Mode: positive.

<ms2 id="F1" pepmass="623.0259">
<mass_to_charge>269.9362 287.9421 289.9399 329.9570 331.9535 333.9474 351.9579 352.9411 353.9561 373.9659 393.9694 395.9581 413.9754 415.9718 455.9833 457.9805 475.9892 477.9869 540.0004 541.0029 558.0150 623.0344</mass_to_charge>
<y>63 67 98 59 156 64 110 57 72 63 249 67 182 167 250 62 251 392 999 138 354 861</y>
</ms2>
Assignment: Likely inorganic or metal-containing ion. Retention time: 13.8 min.

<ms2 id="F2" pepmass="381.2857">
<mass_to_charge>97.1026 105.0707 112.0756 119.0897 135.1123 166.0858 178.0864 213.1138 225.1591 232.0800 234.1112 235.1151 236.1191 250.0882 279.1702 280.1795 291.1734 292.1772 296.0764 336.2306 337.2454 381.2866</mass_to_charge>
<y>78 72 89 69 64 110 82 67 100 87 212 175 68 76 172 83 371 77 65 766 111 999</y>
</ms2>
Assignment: Fragments with one fitting formula: 135.1123 C5H15N2O2+, 105.0707 C8H9+. Retention time: 9.5 min.

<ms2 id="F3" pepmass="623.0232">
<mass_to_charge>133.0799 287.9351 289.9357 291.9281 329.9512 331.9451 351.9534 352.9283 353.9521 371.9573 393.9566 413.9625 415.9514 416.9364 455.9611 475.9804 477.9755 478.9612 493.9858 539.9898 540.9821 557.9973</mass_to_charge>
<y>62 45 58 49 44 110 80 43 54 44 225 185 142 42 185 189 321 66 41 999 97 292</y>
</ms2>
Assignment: Likely inorganic or metal-containing ion. Retention time: 7.7 min.

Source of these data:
Organism: Staphylococcus aureus
Acquired on: maXis
Extract: methanol-water (4:1)
Treatment: monoculture
Method: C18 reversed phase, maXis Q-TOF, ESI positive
Strain: JE2
Material: culture XAD16 extract
Medium: BHI with XAD16
Setting: anaerobic
Dataset: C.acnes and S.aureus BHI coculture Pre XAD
